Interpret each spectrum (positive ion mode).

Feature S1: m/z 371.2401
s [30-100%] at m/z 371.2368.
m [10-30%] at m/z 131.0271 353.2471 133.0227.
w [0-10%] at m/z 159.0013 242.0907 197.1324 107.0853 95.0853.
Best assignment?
Small ions: 107.0853 C8H11+, 95.0853 C7H11+. Retention 3.9 min.

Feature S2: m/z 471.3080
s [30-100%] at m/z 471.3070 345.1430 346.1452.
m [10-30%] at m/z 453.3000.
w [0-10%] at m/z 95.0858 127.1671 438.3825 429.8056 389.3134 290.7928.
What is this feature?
Best ion formula, uncertain: C29H43O5+. A better scan would help confirm this. Retention 4.0 min.

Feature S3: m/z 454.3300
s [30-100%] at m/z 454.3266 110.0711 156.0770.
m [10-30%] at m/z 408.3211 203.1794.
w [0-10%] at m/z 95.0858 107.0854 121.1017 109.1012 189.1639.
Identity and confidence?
Small ions: 121.1017 C9H13+, 110.0711 C5H8N3+, 109.1012 C8H13+, 107.0854 C8H11+, 95.0858 C7H11+. Retention 4.4 min.

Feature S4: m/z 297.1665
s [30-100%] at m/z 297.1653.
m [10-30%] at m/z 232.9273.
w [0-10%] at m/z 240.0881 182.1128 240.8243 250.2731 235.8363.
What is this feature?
Best ion formula, uncertain: C14H26NaO5+. A better scan would help confirm this. Retention 3.7 min.

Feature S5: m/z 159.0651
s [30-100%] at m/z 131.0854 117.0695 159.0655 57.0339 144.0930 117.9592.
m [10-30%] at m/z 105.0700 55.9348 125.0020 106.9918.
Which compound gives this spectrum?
Best ion formula, uncertain: C7H11O4+. A better scan would help confirm this. Retention 4.2 min.

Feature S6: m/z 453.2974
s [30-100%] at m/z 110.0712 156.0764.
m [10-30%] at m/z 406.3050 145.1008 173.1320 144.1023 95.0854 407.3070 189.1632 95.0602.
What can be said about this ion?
Small ions: 173.1320 C13H17+, 156.0764 C6H10N3O2+, 145.1008 C11H13+, 144.1023 C7H14NO2+, 110.0712 C5H8N3+, 95.0854 C7H11+, 95.0602 C5H7N2+. Retention 4.0 min.

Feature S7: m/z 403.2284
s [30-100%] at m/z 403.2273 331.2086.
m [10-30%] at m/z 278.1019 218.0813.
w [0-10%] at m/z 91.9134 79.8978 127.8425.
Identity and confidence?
Ion C18H36NaO8+, likely [M+Na]+ of C18H36O8; structure open. A better scan would help confirm this. Confidence 0.82. Retention 3.9 min.
Possible structures for C18H36O8 [M+Na]+ (probability): CCC(C)COCCOCCOCCOCCOCCOCCC(=O)O, p=0.27; CCCCCOCCOCCOCCOCCOCCOCCC(=O)O, p=0.24; other, p=0.49
Peaks: 331.2086: C15H32NaO6+; 403.2273: precursor

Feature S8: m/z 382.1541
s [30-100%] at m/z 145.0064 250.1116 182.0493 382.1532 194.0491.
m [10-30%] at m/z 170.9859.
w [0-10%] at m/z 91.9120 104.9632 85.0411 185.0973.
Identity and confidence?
Ion C16H24N5O4S+, likely [M+H]+ of C16H23N5O4S; structure open. Confidence 0.71. Retention 4.3 min.
Possible structures for C16H23N5O4S [M+H]+ (probability): CSc1nc(NCC=C(C)C)c2ncn(C3OC(CO)C(O)C3O)c2n1, p=0.39; C=C(C)CCNc1nc(SC)nc2c1ncn2C1OC(CO)C(O)C1O, p=0.13; CSc1nc2c(NCC=C(C)C)ncnc2n1C1OC(CO)C(O)C1O, p=0.04; other, p=0.44
Peaks: 145.0064: C4H5N2O2S+; 170.9859: C5H3N2O3S+; 182.0493: C6H8N5S+; 194.0491: C7H8N5S+; 250.1116: C11H16N5S+; 382.1532: precursor

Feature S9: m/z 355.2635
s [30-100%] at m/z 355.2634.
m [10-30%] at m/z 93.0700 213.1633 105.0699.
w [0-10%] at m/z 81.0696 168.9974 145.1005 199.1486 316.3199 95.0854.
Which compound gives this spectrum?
Ion formula C24H35O2+; adduct and structure open. A better scan would help confirm this. Confidence 0.95. Retention 3.8 min.
Possible structures for C24H38O4 [M+H-2H2O]+ (probability): Apocholic acid, CC(CCC(=O)O)C1CCC2=C3CCC4CC(O)CCC4(C)C3CC(O)C21C, p=0.22; CC(CCC(=O)O)C1CCC2C3CC(=O)C4CC(O)CCC4(C)C3CCC12C, p=0.07; 3a,7k-chenodeoxy-cholic-acid, CC(CCC(=O)O)C1CCC2C3C(=O)CC4CC(O)CCC4(C)C3CCC12C, p=0.04; other, p=0.67
Peaks: 81.0696: C6H9+; 93.0700: C7H9+; 95.0854: C7H11+; 105.0699: C8H9+; 145.1005: C11H13+; 199.1486: C15H19+; 213.1633: C16H21+; 355.2634: precursor

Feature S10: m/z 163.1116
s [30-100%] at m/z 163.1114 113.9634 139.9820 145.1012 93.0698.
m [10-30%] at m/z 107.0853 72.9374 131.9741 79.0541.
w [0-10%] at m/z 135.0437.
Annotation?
Ion formula C11H15O+; adduct and structure open. Retention 3.9 min.

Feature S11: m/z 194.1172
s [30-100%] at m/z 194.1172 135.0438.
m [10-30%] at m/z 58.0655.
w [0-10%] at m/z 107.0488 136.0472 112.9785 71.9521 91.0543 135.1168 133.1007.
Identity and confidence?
[M]+ of C11H16NO2; a weak lead is (4-carboxyphenyl)methyl-trimethylazanium, C[N+](C)(C)Cc1ccc(C(=O)O)cc1 or something close to it. Confidence 0.52. Retention 3.9 min.
Possible structures for C11H16NO2 [M]+ (probability): (4-carboxyphenyl)methyl-trimethylazanium, C[N+](C)(C)Cc1ccc(C(=O)O)cc1, p=0.50; (3-carboxyphenyl)methyl-trimethylazanium, C[N+](C)(C)Cc1cccc(C(=O)O)c1, p=0.06; other, p=0.44
Peaks: 58.0655: C3H8N+; 107.0488: C7H7O+; 135.0438: C8H7O2+; 194.1172: precursor

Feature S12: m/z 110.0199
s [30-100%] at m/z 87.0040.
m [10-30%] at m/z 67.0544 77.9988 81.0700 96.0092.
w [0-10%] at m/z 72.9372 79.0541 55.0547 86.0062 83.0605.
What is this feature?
No confident match or formula. Retention 3.9 min.

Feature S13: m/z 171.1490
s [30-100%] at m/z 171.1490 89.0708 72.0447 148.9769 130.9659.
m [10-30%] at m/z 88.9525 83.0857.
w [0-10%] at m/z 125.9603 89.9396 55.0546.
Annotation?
Tentatively 3-Cyclohexyl-1,1-dimethylurea, CN(C)C(=O)NC1CCCCC1 (C9H18N2O, [M+H]+). Confidence 0.58. Retention 3.8 min.
Possible structures for C9H18N2O [M+H]+ (probability): 3-Cyclohexyl-1,1-dimethylurea, CN(C)C(=O)NC1CCCCC1, p=0.58; other, p=0.42
Peaks: 55.0546: C4H7+; 72.0447: C3H6NO+; 83.0857: C6H11+; 89.0708: C3H9N2O+; 171.1490: precursor

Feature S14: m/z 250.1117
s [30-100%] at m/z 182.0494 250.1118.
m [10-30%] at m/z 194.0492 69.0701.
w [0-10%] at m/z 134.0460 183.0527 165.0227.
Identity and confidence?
Tentatively N-(3-methylbut-2-enyl)-2-methylsulfanyl-7H-purin-6-amine, CSc1nc(NCC=C(C)C)c2[nH]cnc2n1 (C11H15N5S, [M+H]+). Confidence 0.62. Retention 4.2 min.
Possible structures for C11H15N5S [M+H]+ (probability): N-(3-methylbut-2-enyl)-2-methylsulfanyl-7H-purin-6-amine, CSc1nc(NCC=C(C)C)c2[nH]cnc2n1, p=0.62; other, p=0.38
Peaks: 69.0701: C5H9+; 134.0460: C5H4N5+; 182.0494: C6H8N5S+; 194.0492: C7H8N5S+; 250.1118: precursor

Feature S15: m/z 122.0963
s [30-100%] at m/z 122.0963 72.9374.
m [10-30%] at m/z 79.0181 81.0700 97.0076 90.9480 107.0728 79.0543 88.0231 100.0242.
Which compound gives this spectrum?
Ion formula C8H12N+; adduct and structure open. A better scan would help confirm this. Retention 4.1 min.

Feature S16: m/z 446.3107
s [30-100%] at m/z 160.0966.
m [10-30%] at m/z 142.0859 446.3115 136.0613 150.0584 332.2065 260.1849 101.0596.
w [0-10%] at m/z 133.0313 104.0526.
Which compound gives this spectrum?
A weak lead: CAR 16:1;O3, C23H43NO7, [M+H]+. A better scan would help confirm this. Confidence 0.53. Retention 3.9 min.
Peaks: 101.0596: C5H9O2+; 142.0859: C7H12NO2+; 160.0966: C7H14NO3+; 260.1849: C13H26NO4+; 332.2065: C16H30NO6+; 446.3115: precursor

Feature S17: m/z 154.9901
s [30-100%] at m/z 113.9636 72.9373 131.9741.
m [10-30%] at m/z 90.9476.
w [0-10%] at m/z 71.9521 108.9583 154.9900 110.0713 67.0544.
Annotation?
Reads as inorganic or metal-containing ion. Confidence 0.80. Retention 4.1 min.

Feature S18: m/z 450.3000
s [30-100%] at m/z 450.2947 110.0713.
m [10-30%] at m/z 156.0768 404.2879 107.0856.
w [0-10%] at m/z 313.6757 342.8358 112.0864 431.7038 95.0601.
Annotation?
Small ions: 112.0864 C5H10N3+, 110.0713 C5H8N3+, 107.0856 C8H11+, 95.0601 C5H7N2+. Retention 3.9 min.

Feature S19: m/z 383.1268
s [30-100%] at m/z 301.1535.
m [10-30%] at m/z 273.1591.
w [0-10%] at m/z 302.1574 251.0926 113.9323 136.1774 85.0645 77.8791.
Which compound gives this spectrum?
Ranked ion formulas (unconfirmed): C17H23N2O6S+, score 0.24. Retention 3.7 min.

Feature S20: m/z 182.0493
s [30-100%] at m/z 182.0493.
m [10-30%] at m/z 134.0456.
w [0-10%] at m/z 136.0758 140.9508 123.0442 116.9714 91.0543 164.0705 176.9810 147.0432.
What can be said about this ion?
Tentatively 6-Methylthioguanine, CSc1nc(N)nc2[nH]cnc12 (C6H7N5S, [M+H]+). Retention 4.2 min.

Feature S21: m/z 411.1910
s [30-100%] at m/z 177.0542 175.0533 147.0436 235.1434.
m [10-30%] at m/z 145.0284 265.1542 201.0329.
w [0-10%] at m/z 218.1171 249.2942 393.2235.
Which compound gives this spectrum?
Tentatively COc1cc(C=CC(=O)NCCCCNC(=O)C=Cc2ccc(O)cc2)ccc1O (C23H26N2O5, [M+H]+). Confidence 0.66. Retention 3.7 min.
Possible structures for C23H26N2O5 [M+H]+ (probability): COc1cc(C=CC(=O)NCCCCNC(=O)C=Cc2ccc(O)cc2)ccc1O, p=0.66; Coumaroyl feruloylputrescine, COc1cc(C=CC(=O)N(CCCCN)C(=O)C=Cc2ccc(O)cc2)ccc1O, p=0.04; other, p=0.30
Peaks: 145.0284: C9H5O2+; 147.0436: C9H7O2+; 177.0542: C10H9O3+; 235.1434: C13H19N2O2+; 265.1542: C14H21N2O3+

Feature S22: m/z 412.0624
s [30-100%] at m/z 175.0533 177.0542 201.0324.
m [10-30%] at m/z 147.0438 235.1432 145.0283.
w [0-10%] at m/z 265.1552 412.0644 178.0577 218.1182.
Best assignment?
Ranked ion formulas (unconfirmed): C18H20BrN3NaO2+, score 0.18. Retention 3.7 min.

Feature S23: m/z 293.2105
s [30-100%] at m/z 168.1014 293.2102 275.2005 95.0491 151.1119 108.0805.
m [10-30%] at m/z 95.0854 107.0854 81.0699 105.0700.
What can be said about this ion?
Ion formula C18H29O3+; adduct and structure open. Likely class: Fatty Acyls. Confidence 1.00. Retention 4.2 min.
Peaks: 81.0699: C6H9+; 95.0491: C6H7O+; 95.0854: C7H11+; 105.0700: C8H9+; 107.0854: C8H11+; 151.1119: C10H15O+; 275.2005: C18H27O2+; 293.2102: precursor

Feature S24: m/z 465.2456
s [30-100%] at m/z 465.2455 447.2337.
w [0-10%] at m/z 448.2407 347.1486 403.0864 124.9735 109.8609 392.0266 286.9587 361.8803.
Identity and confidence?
Best ion formula, uncertain: C23H38NaO8+. Another ion of the same compound would help confirm this. Confidence 0.64. Retention 3.9 min.
Peaks: 447.2337: C23H36NaO7+; 448.2407: C23H37NaO7+•; 465.2455: precursor

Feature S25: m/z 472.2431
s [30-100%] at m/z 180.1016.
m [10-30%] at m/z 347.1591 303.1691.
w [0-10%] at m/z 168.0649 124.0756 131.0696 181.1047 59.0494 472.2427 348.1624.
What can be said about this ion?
Best ion formula, uncertain: C25H34N3O6+. Another ion of the same compound would help confirm this. Confidence 0.79. Retention 3.8 min.
Peaks: 124.0756: C7H10NO+; 168.0649: C8H10NO3+; 180.1016: C10H14NO2+; 303.1691: C17H23N2O3+; 347.1591: C18H23N2O5+; 472.2427: precursor

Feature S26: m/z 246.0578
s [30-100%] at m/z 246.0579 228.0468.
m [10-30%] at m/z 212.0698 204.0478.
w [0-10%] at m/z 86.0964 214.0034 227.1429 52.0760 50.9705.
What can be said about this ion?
Best ion formula, uncertain: C13H12NO2S+. Confidence 0.89. Retention 3.9 min.
Peaks: 204.0478: C11H10NOS+; 212.0698: C13H10NO2+; 228.0468: C13H10NOS+; 246.0579: precursor

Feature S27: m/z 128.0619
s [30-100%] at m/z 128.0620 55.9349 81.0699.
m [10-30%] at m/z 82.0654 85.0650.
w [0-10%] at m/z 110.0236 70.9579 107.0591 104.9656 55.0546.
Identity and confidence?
Reads as inorganic or metal-containing ion. A better scan would help confirm this. Confidence 0.78. Retention 4.1 min.

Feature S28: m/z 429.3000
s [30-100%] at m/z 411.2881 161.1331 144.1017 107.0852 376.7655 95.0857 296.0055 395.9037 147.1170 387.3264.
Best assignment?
Best ion formula, uncertain: C27H41O4+. Confidence 0.85. Retention 4.2 min.
Peaks: 95.0857: C7H11+; 107.0852: C8H11+; 147.1170: C11H15+; 161.1331: C12H17+; 411.2881: C27H39O3+

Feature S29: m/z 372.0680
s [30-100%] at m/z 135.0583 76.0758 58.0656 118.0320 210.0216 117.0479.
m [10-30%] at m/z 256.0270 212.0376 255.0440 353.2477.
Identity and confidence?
Ion C14H18N3O5S2+, likely [M+H]+ of C14H17N3O5S2; structure open. Likely class: Benzothiazines. Confidence 0.79. Retention 4.0 min.
Possible structures for C14H17N3O5S2 [M+H]+ (probability): CC(O)CNC(=S)NC(=O)C1=C(O)c2ccccc2S(=O)(=O)N1C (in silico), p=0.12; other, p=0.88
Peaks: 58.0656: C3H8N+; 76.0758: C3H10NO+; 117.0479: C4H9N2S+; 118.0320: C4H8NOS+; 135.0583: C4H11N2OS+; 210.0216: C9H8NO3S+; 212.0376: C9H10NO3S+; 255.0440: C10H11N2O4S+; 256.0270: C10H10NO5S+

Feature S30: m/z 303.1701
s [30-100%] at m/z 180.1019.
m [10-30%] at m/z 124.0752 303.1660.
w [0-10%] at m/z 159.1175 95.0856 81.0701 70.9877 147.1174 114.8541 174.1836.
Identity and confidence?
Best ion formula, uncertain: C17H23N2O3+. Confidence 0.53. Retention 4.2 min.
Peaks: 95.0856: C7H11+; 124.0752: C7H10NO+; 159.1175: C12H15+; 180.1019: C10H14NO2+

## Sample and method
Sample origin: Mus musculus
MS platform: Q Exactive
Sleep: sleep deprivation
Time: surgery
Material: stool
Extract: methanol-water (1:1)
Treatment: BBS (control)
Method: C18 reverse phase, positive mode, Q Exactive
Strain: C57BL/6N
Latitude and longitude as deposited: 42.06 N, 87.67 W
Project: ONR Primary - Stool
Keywords: sleep, GNPS, ONR, Stool, Metabolomics
MassIVE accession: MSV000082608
